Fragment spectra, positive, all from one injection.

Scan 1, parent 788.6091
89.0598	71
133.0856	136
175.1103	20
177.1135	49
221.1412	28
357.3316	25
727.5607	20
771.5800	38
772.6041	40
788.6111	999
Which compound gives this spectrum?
Ion formula probably C40H86NO13+. Estimated probability 0.75. Retention 7.7 min.
Assigned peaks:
- 89.0598: C4H9O2+
- 133.0856: C6H13O3+
- 175.1103: C12H15O+
- 177.1135: C11H15NO+•
- 221.1412: C13H19NO2+•
- 727.5607: C38H79O12+
- 771.5800: C40H83O13+
- 788.6111: C40H86NO13+ precursor

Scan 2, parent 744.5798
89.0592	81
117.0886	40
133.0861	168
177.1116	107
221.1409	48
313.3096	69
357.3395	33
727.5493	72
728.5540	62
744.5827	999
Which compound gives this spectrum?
Ion formula probably C38H82NO12+. Estimated probability 0.75. Retention 7.7 min.
Assigned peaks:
- 89.0592: C4H9O2+
- 133.0861: C6H13O3+
- 177.1116: C8H17O4+
- 221.1409: C13H19NO2+•
- 313.3096: C20H41O2+
- 357.3395: C25H43N+•
- 728.5540: C37H78NO12+
- 744.5827: C38H82NO12+ precursor

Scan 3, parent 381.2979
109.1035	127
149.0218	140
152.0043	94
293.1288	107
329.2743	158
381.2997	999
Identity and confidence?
Ion formula C21H42NaO4+; adduct and structure open. Another ion of the same compound would help confirm this. Retention 7.7 min.

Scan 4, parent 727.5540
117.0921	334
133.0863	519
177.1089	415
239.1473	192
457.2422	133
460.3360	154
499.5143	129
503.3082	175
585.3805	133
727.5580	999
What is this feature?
Ion formula probably C38H79O12+. Another ion of the same compound would help confirm this. Retention 7.7 min.

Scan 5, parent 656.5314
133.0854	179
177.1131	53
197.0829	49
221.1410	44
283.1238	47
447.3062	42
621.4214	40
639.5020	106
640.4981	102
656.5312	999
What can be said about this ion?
Ion formula probably C34H74NO10+. Retention 7.7 min.

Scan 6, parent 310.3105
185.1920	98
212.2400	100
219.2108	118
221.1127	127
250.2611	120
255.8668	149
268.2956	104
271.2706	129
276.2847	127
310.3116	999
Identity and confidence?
Ion formula probably C20H40NO+. A better scan would help confirm this. Retention 7.8 min.

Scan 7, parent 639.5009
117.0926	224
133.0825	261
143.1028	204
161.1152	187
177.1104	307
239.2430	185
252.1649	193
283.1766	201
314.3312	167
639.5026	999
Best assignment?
Ion formula probably C34H71O10+. Another ion of the same compound would help confirm this. Much of the strong signal is not assigned to this ion. Retention 7.8 min.

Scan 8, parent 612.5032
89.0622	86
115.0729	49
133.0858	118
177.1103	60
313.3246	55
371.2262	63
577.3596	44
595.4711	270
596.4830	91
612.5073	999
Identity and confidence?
C32H70NO9+; most likely C32H66O9 as [M+NH4]+. No structure assigned. Retention 7.8 min.

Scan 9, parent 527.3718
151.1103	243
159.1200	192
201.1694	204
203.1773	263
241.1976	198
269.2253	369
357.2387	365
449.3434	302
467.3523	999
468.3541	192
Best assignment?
Ion formula C33H51O5+; adduct and structure open. A better scan would help confirm this. Retention 7.8 min.

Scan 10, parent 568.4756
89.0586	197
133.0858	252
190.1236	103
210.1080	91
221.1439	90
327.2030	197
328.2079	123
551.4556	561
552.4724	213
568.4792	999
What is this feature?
Ion formula probably C30H66NO8+. Estimated probability 0.58. Retention 7.8 min.
Chance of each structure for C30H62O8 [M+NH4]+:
- CCCCCCCCCCCCCCCCOCCOCCOCCOCCOCCOCCOCCO, p=0.38
- not listed, p=0.62
Assigned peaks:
- 190.1236: C12H16NO+
- 327.2030: C14H31O8+
- 551.4556: C30H63O8+
- 568.4792: C30H66NO8+ precursor

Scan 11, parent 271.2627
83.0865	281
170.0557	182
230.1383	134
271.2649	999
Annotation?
Ion formula C17H35O2+; adduct and structure open. Retention 7.8 min.

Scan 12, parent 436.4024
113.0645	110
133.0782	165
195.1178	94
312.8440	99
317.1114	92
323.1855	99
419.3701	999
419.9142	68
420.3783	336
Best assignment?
C24H54NO5+; most likely C24H50O5 as [M+NH4]+. No structure assigned. A better scan would help confirm this. Estimated probability 0.80. Retention 7.9 min.
Chance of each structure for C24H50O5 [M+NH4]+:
- 2-[2-[2-(2-hexadecoxyethoxy)ethoxy]ethoxy]ethanol, CCCCCCCCCCCCCCCCOCCOCCOCCOCCO, p=0.36
- not listed, p=0.64
Assigned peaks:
- 419.3701: C24H51O5+

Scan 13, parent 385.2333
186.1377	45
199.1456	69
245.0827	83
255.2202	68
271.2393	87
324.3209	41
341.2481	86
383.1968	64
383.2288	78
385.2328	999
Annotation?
Ion formula probably C22H34NaO4+. A better scan would help confirm this. Retention 7.9 min.

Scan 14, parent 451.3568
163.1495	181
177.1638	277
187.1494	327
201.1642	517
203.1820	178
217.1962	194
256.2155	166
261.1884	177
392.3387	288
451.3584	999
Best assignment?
Ion formula C31H47O2+; adduct and structure open. Retention 7.9 min.

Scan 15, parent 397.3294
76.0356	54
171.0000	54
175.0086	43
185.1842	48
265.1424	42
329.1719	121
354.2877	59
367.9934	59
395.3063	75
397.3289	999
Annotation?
Ion formula C22H46NaO4+; adduct and structure open. Another ion of the same compound would help confirm this. Retention 7.9 min.

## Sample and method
Sample origin: Homo sapiens
Instrument: maXis
Preparation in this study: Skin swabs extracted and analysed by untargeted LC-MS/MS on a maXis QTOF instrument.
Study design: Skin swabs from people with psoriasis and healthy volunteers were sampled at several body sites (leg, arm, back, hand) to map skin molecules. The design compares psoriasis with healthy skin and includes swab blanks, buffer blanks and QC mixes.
Material: skin swab
Clinical group: healthy
Dataset: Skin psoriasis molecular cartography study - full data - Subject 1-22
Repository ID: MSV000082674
